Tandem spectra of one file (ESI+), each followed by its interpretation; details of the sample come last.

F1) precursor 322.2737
62.0604 100 C2H8NO+
322.2739 18 C20H36NO2+ (precursor)
81.0699 11 C6H9+
95.0854 10 C7H11+
67.0545 7 C5H7+
93.0698 6 C7H9+
109.1011 6 C8H13+
121.1010 6
107.0854 5 C8H11+
261.2209 4 C18H29O+ loss of C2H7NO
135.1166 4
262.2526 4
243.2104 3
79.0543 3
304.2632 3
123.1166 3
149.1323 3
305.2470 2
163.1478 2
133.1009 2
161.1322 2
69.0701 2
119.0854 2
147.1165 2
105.0698 2
131.0852 2
177.1636 2
145.1010 2
159.1168 2
60.0448 2
173.1322 2
137.1322 1
83.0855 1
91.0541 1
187.1479 1
55.0546 1
Assignment: A weak lead: NAE 18:3, C20H35NO2, [M+H]+. Retention time: 6.6 min.

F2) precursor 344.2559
344.2567 100 C20H35NNaO2+ (precursor)
100.1120 14 C6H14N+
95.0855 11 C7H11+
81.0699 9 C6H9+
69.0701 9 C5H9+
277.2165 9 C18H29O2+ loss of C2H6NNa
97.1011 9 C7H13+
121.1010 9
99.0804 7 C6H11O+
93.0699 6 C7H9+
133.1013 6
147.1172 6
107.0858 6 C8H11+
186.1497 6
79.0542 5 C6H7+
155.1050 5 C7H16NaO2+
203.1266 5
83.0805 5
151.1119 5 C10H15O+
286.2065 5
135.1166 5
60.0445 5 C2H6NO+
161.1322 4 C12H17+
119.0857 4 C9H11+
83.0855 4 C6H11+
159.1187 4
67.0546 4 C5H7+
Assignment: A weak lead: NAE 18:3, C20H35NO2, [M+Na]+. This ion alone may not settle the call. Retention time: 6.6 min.

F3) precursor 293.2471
81.0700 100 C6H9+
95.0854 84 C7H11+
67.0545 62 C5H7+
293.2473 40 C19H33O2+ (precursor)
109.1011 35 C8H13+
137.1323 25 C10H17+
123.1166 22
93.0698 14 C7H9+
173.1323 14
121.1010 13
69.0701 13 C5H9+
107.0854 13 C8H11+
135.1166 13
149.1324 11
261.2211 11 C18H29O+ loss of CH4O
83.0855 9 C6H11+
131.0853 8 C10H11+
163.1480 8 C12H19+
243.2104 8 C18H27+ loss of CH6O2
79.0543 8 C6H7+
151.1480 7 C11H19+
159.1168 7 C12H15+
145.1010 6 C11H13+
55.0547 6 C4H7+
97.1011 6 C7H13+
133.1010 6
187.1480 6
177.1273 5 C12H17O+
163.1115 5 C11H15O+
119.0854 5 C9H11+
149.0961 5 C10H13O+
177.1635 5 C13H21+
147.1167 4
161.1323 4 C12H17+
105.0699 4 C8H9+
91.0541 4
Assignment: A weak lead: FA 18:3 methyl ester, C19H32O2, [M+H]+. Retention time: 6.5 min.

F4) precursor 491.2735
491.2731 100 C22H45NaO8P+ (precursor)
176.9922 88 C3H7NaO5P+
251.0289 62 C6H13NaO7P+
195.0027 34 C3H9NaO6P+
399.2267 18 C19H37NaO5P+ loss of C3H8O3
417.2357 4
337.2709 3
69.0701 3
95.0855 3
115.0363 3
385.3397 2
107.0852 2
109.1008 2
121.1008 2
81.0699 2
129.1018 2
473.2649 2
158.9819 2
84.0806 2
91.0543 2
67.0544 2
97.1003 1
79.0154 1
473.3538 1
165.0905 1
93.0697 1
119.0855 1
130.0859 1
83.0851 1
443.3354 1
384.7308 1
426.9809 1
149.1320 1
Assignment: A weak lead: LPG O-16:1, C22H45O8P, [M+Na]+. Retention time: 6.6 min.

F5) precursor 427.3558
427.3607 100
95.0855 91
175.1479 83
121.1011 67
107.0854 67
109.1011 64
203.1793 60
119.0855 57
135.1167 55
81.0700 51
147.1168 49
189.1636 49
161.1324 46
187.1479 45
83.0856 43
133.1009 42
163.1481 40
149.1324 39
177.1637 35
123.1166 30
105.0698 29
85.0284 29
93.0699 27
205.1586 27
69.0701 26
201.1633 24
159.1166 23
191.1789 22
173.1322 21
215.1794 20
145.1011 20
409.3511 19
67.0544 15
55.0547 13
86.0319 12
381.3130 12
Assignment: Candidate ion formulas, none certain: C29H47O2+ (score 0.69, explains 100%). Under C29H47O2+: main product ions: 215.1794 C16H23+, 205.1586 C14H21O+, 203.1793 C15H23+, 201.1633 C15H21+, 191.1789 C14H23+, 189.1636 C14H21+, 187.1479 C14H19+, 177.1637 C13H21+, 175.1479 C13H19+, 173.1322 C13H17+, 163.1481 C12H19+, 161.1324 C12H17+, 159.1166 C12H15+, 145.1011 C11H13+, 119.0855 C9H11+, 109.1011 C8H13+, 107.0854 C8H11+, 105.0698 C8H9+, 95.0855 C7H11+, 93.0699 C7H9+, 85.0284 C4H5O2+, 83.0856 C6H11+, 81.0700 C6H9+, 69.0701 C5H9+, 67.0544 C5H7+, 55.0547 C4H7+. Losses from the precursor: C2H6O to 381.3130. Retention time: 6.6 min.

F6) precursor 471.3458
155.0102 100
98.9840 93
201.1634 64 C15H21+
147.1167 51
187.1481 39 C14H19+
157.0147 38
205.1586 37 C14H21O+
95.0854 37 C7H11+
173.0210 33
119.0856 28 C9H11+
107.0854 27 C8H11+
407.3315 27 C29H43O+ loss of CH2O2 + H2O
453.3316 26
81.0699 25 C6H9+
135.1166 25
121.1011 25
156.0140 24
471.3460 23 C30H47O4+ (precursor)
109.1012 23 C8H13+
189.1630 23 C14H21+
425.3418 21 C29H45O2+ loss of CH2O2
133.1010 21
159.1169 20 C12H15+
131.0851 18 C10H11+
177.1637 17 C13H21+
175.1482 17 C13H19+
75.0441 16 C3H7O2+
149.1326 16
83.0856 16 C6H11+
145.1010 16 C11H13+
307.2245 16
161.1321 15 C12H17+
69.0701 15 C5H9+
100.9883 14
97.1010 14 C7H13+
165.0907 14 C10H13O2+
Assignment: Ion formula C30H47O4+; adduct and structure open. Likely class: Prenol lipids. Retention time: 6.6 min.
Possible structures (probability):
- euscaphic acid, CC1CCC2(C(=O)O)CCC3(C)C(=CCC4C5(C)CC(O)C(O)C(C)(C)C5CCC43C)C2C1(C)O as [M+H-H2O]+: 7%
- Asiatic Acid, CC1CCC2(C(=O)O)CCC3(C)C(=CCC4C5(C)CC(O)C(O)C(C)(CO)C5CCC43C)C2C1C as [M+H-H2O]+: 4%
- enoxolone, CC1(C(=O)O)CCC2(C)CCC3(C)C(=CC(=O)C4C5(C)CCC(O)C(C)(C)C5CCC43C)C2C1 as [M+H]+: 3%
- none of these: 86%

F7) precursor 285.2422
95.0855 100 C7H11+
69.0702 99 C5H9+
81.0700 85 C6H9+
97.1011 83 C7H13+
83.0856 75 C6H11+
135.1167 67
121.1011 62
217.1950 61 C16H25+ loss of CH8O3
109.1011 49 C8H13+
55.0547 40 C4H7+
235.2054 40 C16H27O+ loss of CH6O2
67.0545 39 C5H7+
133.1010 38
147.1167 35
111.1167 35 C8H15+
161.1324 35
93.0698 33 C7H9+
107.0854 31 C8H11+
123.1167 26
119.0854 25 C9H11+
57.0703 19 C4H9+
105.0698 18 C8H9+
139.1116 18 C9H15O+
97.0648 17 C6H9O+
137.1324 17 C10H17+
151.1480 16 C11H19+
79.0543 15 C6H7+
175.1481 15
153.1272 14 C10H17O+
149.1325 14
91.0541 13 C7H7+
165.1272 13
151.1116 13 C10H15O+
253.2161 12 C16H29O2+ loss of CH4O
125.0959 12 C8H13O+
111.0804 11 C7H11O+
Assignment: Ion formula C17H33O3+; adduct and structure open. Likely class: Fatty Acyls. Retention time: 6.6 min.

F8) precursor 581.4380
581.4380 100 C32H62NaO7+ (precursor)
311.2191 46 C16H32NaO4+
293.2079 10 C16H30NaO3+
578.7416 1
570.2779 1
433.2390 1
177.9751 1
83.0942 1
Assignment: Tentative composition C32H62NaO7+. Retention time: 6.5 min.
Possible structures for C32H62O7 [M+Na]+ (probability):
- CCCCCCCCOC1(C(C)OC(C)C2(OCCCCCCCC)CCC(COC)O2)CCC(COC)O1: 16%
- none of these: 84%

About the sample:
Source given for the study: environmental samples
MS platform: Q Exactive
Method: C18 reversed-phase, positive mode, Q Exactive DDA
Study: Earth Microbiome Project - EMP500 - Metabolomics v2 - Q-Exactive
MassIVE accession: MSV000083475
